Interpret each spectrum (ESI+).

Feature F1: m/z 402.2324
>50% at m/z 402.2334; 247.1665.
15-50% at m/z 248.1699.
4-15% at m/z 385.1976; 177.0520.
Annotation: Ion C22H34NaO5+, likely [M+Na]+ of C22H34O5; structure open. What was isolated is the M+1 isotope of that ion. Estimated probability 0.82. Retention 302 s.

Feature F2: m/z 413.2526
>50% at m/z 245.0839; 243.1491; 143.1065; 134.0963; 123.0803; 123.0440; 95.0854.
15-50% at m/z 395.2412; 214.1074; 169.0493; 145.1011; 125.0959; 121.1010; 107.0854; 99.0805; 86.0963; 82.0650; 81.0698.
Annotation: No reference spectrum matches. Formula: undetermined. Neutral losses: H2O to 395.2412. Small ions: 169.0493 C8H9O4+, 145.1011 C11H13+, 143.1065 C8H15O2+, 134.0963 C9H12N+, 125.0959 C8H13O+, 123.0803 C8H11O+, 123.0440 C7H7O2+, 121.1010 C9H13+, 107.0854 C8H11+, 99.0805 C6H11O+, 95.0854 C7H11+, 86.0963 C5H12N+, 82.0650 C5H8N+, 81.0698 C6H9+. Possible markers: 86.0963 (leucine or isoleucine immonium). Retention 229 s.

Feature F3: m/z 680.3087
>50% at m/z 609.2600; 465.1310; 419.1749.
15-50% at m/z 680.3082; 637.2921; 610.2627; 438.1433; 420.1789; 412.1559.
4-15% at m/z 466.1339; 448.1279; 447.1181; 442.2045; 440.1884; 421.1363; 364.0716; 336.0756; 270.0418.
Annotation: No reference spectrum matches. Formula: undetermined. Retention 348 s.

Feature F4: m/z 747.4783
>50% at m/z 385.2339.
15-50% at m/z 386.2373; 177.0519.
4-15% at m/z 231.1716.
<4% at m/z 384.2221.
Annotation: Tentative composition C44H68NaO8+. Class: Prenol lipids. Estimated probability 0.84. Retention 351 s.
Peaks: m/z 385.2339 C22H34NaO4+ | m/z 231.1716 C14H24NaO+ | m/z 177.0519 C8H10NaO3+

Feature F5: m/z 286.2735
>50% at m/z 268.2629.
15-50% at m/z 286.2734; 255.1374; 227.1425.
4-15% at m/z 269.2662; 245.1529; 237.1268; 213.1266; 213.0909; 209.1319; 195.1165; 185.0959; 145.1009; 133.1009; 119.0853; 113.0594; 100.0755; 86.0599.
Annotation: Ion C17H36NO2+, likely [M+H]+ of C17H35NO2; structure open. Estimated probability 0.82. Retention 344 s.
Peaks: m/z 286.2734 C17H36NO2+ (precursor) | m/z 268.2629 C17H34NO+ (loss of H2O) | m/z 133.1009 C10H13+ (loss of C7H23NO2) | m/z 119.0853 C9H11+ (loss of C8H25NO2) | m/z 113.0594 C6H9O2+ (loss of C11H27N) | m/z 100.0755 C5H10NO+ (loss of C12H26O) | m/z 86.0599 C4H8NO+

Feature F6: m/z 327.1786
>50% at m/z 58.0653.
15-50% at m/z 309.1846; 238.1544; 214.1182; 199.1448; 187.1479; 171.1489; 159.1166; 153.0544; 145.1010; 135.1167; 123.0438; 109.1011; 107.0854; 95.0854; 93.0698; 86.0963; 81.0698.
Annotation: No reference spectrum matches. Formula: undetermined. Small ions: 171.1489 C9H19N2O+, 159.1166 C12H15+, 153.0544 C8H9O3+, 145.1010 C11H13+, 135.1167 C10H15+, 123.0438 C7H7O2+, 109.1011 C8H13+, 107.0854 C8H11+, 95.0854 C7H11+, 93.0698 C7H9+, 86.0963 C5H12N+, 81.0698 C6H9+, 58.0653 C3H8N+. Possible markers: 86.0963 (leucine or isoleucine immonium). Retention 253 s.

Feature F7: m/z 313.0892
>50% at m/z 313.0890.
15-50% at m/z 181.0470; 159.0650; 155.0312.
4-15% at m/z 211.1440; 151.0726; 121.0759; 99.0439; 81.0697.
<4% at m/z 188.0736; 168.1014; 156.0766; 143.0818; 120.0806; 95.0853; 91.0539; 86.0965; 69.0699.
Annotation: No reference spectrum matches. Formula: undetermined. Neutral losses: C5H8O4 to 181.0470. Small ions: 159.0650 C7H11O4+, 156.0766 C6H10N3O2+, 143.0818 C6H11N2O2+, 121.0759 C7H9N2+, 120.0806 C8H10N+, 99.0439 C5H7O2+, 95.0853 C7H11+, 91.0539 C7H7+, 86.0965 C5H12N+, 81.0697 C6H9+, 69.0699 C5H9+. Retention 227 s.

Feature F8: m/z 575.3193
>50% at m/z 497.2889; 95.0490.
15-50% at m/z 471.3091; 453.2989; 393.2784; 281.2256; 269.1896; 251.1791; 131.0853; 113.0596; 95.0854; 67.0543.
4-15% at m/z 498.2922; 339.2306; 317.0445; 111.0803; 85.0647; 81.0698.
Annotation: Ion C32H47O9+, likely [M+H]+ of C32H46O9; structure open. Estimated probability 0.77. Retention 354 s.
Peaks: m/z 497.2889 C30H41O6+ (loss of C2H6O3) | m/z 471.3091 C29H43O5+ (loss of C3H4O4) | m/z 453.2989 C29H41O4+ (loss of C3H6O5) | m/z 393.2784 C27H37O2+ (loss of C5H10O7) | m/z 339.2306 C23H31O2+ | m/z 281.2256 C21H29+ | m/z 269.1896 C19H25O+ | m/z 251.1791 C19H23+ | m/z 131.0853 C10H11+ | m/z 113.0596 C6H9O2+ | m/z 111.0803 C7H11O+ | m/z 95.0854 C7H11+ | m/z 95.0490 C6H7O+ | m/z 85.0647 C5H9O+ | m/z 81.0698 C6H9+ | m/z 67.0543 C5H7+

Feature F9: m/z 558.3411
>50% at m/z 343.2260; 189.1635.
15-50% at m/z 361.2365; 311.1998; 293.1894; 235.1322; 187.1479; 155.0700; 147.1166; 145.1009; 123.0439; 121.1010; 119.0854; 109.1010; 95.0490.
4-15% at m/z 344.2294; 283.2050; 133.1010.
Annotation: Tentative composition C32H48NO7+. This scan alone may not settle the call. Estimated probability 0.67. Retention 309 s.
Peaks: m/z 361.2365 C22H33O4+ (loss of C10H15NO3) | m/z 343.2260 C22H31O3+ | m/z 311.1998 C21H27O2+ | m/z 293.1894 C21H25O+ | m/z 283.2050 C20H27O+ | m/z 235.1322 C14H19O3+ | m/z 189.1635 C14H21+ | m/z 187.1479 C14H19+ | m/z 155.0700 C8H11O3+ | m/z 147.1166 C11H15+ | m/z 145.1009 C11H13+ | m/z 133.1010 C10H13+ | m/z 123.0439 C7H7O2+ | m/z 121.1010 C9H13+ | m/z 119.0854 C9H11+ | m/z 109.1010 C8H13+ | m/z 95.0490 C6H7O+

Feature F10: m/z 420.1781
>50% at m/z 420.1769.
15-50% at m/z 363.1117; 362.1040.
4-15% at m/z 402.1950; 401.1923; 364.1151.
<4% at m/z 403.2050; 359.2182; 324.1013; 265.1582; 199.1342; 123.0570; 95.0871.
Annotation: Tentative composition C23H27NNaO5+. This scan alone may not settle the call. Retention 294 s.

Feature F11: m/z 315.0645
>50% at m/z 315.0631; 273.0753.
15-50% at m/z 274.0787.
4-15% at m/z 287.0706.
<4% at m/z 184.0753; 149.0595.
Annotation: Tentative composition C20H11O4+. This ion alone may not settle the call. Retention 328 s.

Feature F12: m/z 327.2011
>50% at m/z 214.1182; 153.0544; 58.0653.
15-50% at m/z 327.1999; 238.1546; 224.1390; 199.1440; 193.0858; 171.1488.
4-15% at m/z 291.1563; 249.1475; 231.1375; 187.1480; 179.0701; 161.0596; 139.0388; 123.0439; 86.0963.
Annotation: Ion C15H27N4O4+, likely [M+H]+ of C15H26N4O4; structure open. This scan alone may not settle the call. Estimated probability 0.75. Retention 251 s.
Peaks: m/z 327.1999 C15H27N4O4+ (precursor) | m/z 238.1546 C12H20N3O2+ (loss of C3H7NO2) | m/z 224.1390 C11H18N3O2+ (loss of C4H9NO2) | m/z 214.1182 C9H16N3O3+ (loss of C6H11NO) | m/z 199.1440 C10H19N2O2+ (loss of C5H8N2O2) | m/z 193.0858 C11H13O3+ (loss of C4H14N4O) | m/z 179.0701 C10H11O3+ (loss of C5H16N4O) | m/z 171.1488 C9H19N2O+ (loss of C6H8N2O3) | m/z 161.0596 C10H9O2+ (loss of C5H18N4O2) | m/z 153.0544 C8H9O3+ (loss of C7H18N4O) | m/z 139.0388 C7H7O3+ (loss of C8H20N4O) | m/z 123.0439 C7H7O2+ | m/z 86.0963 C5H12N+ | m/z 58.0653 C3H8N+

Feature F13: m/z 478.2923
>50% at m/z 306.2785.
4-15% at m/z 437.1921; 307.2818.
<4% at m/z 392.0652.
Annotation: [M+H]+ of C23H44NO7P; a weak lead is GP-NAE 18:2, CCCCCC=CCC=CCCCCCCCC(=O)NCCOP(=O)(O)OCC(O)CO or something close to it. Class: Glycerophospholipids. Estimated probability 0.68. Retention 358 s.
Ranked candidates for C23H44NO7P [M+H]+: GP-NAE 18:2, CCCCCC=CCC=CCCCCCCCC(=O)NCCOP(=O)(O)OCC(O)CO, p=0.68 | other, p=0.32
Peaks: m/z 306.2785 C20H36NO+ (loss of C3H9O6P)

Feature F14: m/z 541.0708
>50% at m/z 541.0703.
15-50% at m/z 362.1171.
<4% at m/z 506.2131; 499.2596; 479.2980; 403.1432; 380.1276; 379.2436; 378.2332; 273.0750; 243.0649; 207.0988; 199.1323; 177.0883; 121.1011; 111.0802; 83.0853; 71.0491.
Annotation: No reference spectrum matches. Formula: undetermined. Small ions: 121.1011 C9H13+, 111.0802 C7H11O+, 83.0853 C6H11+, 71.0491 C4H7O+. Retention 270 s.

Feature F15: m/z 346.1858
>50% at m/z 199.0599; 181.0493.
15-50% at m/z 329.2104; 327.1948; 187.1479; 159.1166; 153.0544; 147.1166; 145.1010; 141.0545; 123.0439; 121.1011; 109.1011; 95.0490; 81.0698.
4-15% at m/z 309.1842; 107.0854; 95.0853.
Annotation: Ion C16H28NO7+, likely [M+NH4]+ of C16H24O7; structure open. Estimated probability 0.74. Retention 222 s.
Peaks: m/z 199.0599 C9H11O5+ (loss of C7H17NO2) | m/z 187.1479 C14H19+ (loss of C2H9NO7) | m/z 181.0493 C9H9O4+ (loss of C7H19NO3) | m/z 159.1166 C12H15+ (loss of C4H13NO7) | m/z 153.0544 C8H9O3+ (loss of C8H19NO4) | m/z 147.1166 C11H15+ (loss of C5H13NO7) | m/z 145.1010 C11H13+ | m/z 141.0545 C7H9O3+ | m/z 123.0439 C7H7O2+ | m/z 121.1011 C9H13+ | m/z 109.1011 C8H13+ | m/z 107.0854 C8H11+ | m/z 95.0853 C7H11+ | m/z 95.0490 C6H7O+ | m/z 81.0698 C6H9+

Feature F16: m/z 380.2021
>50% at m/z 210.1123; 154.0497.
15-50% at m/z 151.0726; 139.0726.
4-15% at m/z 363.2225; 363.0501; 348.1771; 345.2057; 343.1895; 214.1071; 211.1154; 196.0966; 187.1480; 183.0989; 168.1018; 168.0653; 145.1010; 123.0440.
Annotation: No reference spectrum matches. Formula: undetermined. Small ions: 168.0653 C8H10NO3+, 154.0497 C7H8NO3+, 145.1010 C11H13+, 123.0440 C7H7O2+. Retention 230 s.

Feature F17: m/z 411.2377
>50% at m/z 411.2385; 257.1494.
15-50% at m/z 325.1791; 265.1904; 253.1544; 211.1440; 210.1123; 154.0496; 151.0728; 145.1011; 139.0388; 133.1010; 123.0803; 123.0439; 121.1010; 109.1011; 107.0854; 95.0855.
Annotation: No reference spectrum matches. Formula: undetermined. Small ions: 154.0496 C7H8NO3+, 145.1011 C11H13+, 139.0388 C7H7O3+, 133.1010 C10H13+, 123.0803 C8H11O+, 123.0439 C7H7O2+, 121.1010 C9H13+, 109.1011 C8H13+, 107.0854 C8H11+, 95.0855 C7H11+. Retention 244 s.

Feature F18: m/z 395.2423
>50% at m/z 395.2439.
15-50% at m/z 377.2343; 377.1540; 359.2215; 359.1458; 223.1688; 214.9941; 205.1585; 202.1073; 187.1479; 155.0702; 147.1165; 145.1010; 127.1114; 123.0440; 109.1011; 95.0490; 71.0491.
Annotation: Ion C22H35O6+, likely [M+H]+ of C22H34O6; structure open. Class: Prenol lipids. Estimated probability 0.83. Retention 224 s.
Peaks: m/z 395.2439 C22H35O6+ (precursor) | m/z 359.2215 C22H31O4+ (loss of 2 H2O) | m/z 223.1688 C14H23O2+ (loss of C8H12O4) | m/z 205.1585 C14H21O+ (loss of C8H14O5) | m/z 187.1479 C14H19+ | m/z 155.0702 C8H11O3+ | m/z 147.1165 C11H15+ | m/z 145.1010 C11H13+ | m/z 127.1114 C8H15O+ | m/z 123.0440 C7H7O2+ | m/z 109.1011 C8H13+ | m/z 95.0490 C6H7O+ | m/z 71.0491 C4H7O+

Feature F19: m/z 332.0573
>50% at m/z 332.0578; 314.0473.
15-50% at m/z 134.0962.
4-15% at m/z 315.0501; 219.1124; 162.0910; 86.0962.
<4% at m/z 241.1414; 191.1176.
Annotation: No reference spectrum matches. Candidate ion formulas, none certain: C16H14NO5S+ 0.13. Neutral losses: H2O to 314.0473. Small ions: 86.0962 C5H12N+. Retention 278 s.

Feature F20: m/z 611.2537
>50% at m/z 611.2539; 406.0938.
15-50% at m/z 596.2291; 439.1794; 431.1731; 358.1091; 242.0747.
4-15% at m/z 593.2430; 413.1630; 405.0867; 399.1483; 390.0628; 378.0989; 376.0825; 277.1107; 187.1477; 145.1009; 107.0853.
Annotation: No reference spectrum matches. Formula: undetermined. Neutral losses: H2O to 593.2430. Small ions: 145.1009 C11H13+, 107.0853 C8H11+. Retention 335 s.

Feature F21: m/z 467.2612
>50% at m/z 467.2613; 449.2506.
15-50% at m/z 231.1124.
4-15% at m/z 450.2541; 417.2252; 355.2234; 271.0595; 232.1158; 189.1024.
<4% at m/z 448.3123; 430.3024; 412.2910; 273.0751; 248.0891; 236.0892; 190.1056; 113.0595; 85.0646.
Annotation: Ion C23H40NaO8+, likely [M+Na]+ of C23H40O8; structure open. This scan alone may not settle the call. Estimated probability 0.90. Retention 265 s.
Peaks: m/z 467.2613 C23H40NaO8+ (precursor) | m/z 449.2506 C23H38NaO7+ (loss of H2O) | m/z 113.0595 C6H9O2+ | m/z 85.0646 C5H9O+

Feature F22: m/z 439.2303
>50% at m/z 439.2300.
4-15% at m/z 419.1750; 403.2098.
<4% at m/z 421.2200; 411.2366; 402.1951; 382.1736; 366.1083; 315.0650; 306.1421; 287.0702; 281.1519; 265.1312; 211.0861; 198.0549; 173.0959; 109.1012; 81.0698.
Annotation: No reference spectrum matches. Formula: undetermined. Neutral losses: H2O to 421.2200, CO to 411.2366, 2 H2O to 403.2098. Small ions: 109.1012 C8H13+, 81.0698 C6H9+. Retention 260 s.

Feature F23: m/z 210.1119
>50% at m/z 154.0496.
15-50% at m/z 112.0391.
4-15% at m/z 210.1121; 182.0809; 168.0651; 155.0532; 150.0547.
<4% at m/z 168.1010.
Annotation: Ion C11H16NO3+, likely [M+H]+ of C11H15NO3; structure open. Estimated probability 0.88. Retention 300 s.
Peaks: m/z 210.1121 C11H16NO3+ (precursor) | m/z 182.0809 C9H12NO3+ (loss of C2H4) | m/z 168.0651 C8H10NO3+ (loss of C3H6) | m/z 154.0496 C7H8NO3+ (loss of C4H8) | m/z 150.0547 C8H8NO2+ (loss of C3H8O) | m/z 112.0391 C5H6NO2+ (loss of C6H10O)

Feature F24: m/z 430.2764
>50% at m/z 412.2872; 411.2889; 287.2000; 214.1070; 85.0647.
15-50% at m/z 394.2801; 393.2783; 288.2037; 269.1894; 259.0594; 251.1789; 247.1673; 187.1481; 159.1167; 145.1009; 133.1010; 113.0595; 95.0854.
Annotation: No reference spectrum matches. Formula: undetermined. Small ions: 159.1167 C12H15+, 145.1009 C11H13+, 133.1010 C10H13+, 113.0595 C6H9O2+, 95.0854 C7H11+, 85.0647 C5H9O+. Retention 267 s.

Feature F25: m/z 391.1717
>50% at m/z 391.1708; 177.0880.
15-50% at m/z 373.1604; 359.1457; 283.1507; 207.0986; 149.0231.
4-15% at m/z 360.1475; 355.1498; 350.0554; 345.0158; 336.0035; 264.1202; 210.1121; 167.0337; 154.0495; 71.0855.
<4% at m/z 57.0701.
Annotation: Ion C19H28NaO7+, likely [M+Na]+ of C19H28O7; structure open. This scan alone may not settle the call. Estimated probability 0.91. Retention 267 s.
Peaks: m/z 391.1708 C19H28NaO7+ (precursor) | m/z 373.1604 C19H26NaO6+ (loss of H2O) | m/z 359.1457 C18H24NaO6+ (loss of CH4O) | m/z 283.1507 C13H24NaO5+ (loss of C6H4O2) | m/z 207.0986 C10H16NaO3+ (loss of C9H12O4) | m/z 177.0880 C9H14NaO2+ | m/z 167.0337 C8H7O4+ | m/z 149.0231 C8H5O3+ | m/z 71.0855 C5H11+ | m/z 57.0701 C4H9+

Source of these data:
Sample origin: Alternaria
Instrument: Q Exactive
Run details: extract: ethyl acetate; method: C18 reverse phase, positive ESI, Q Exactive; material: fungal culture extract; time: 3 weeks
Study: Chemical and Genetic Fungal Diversity
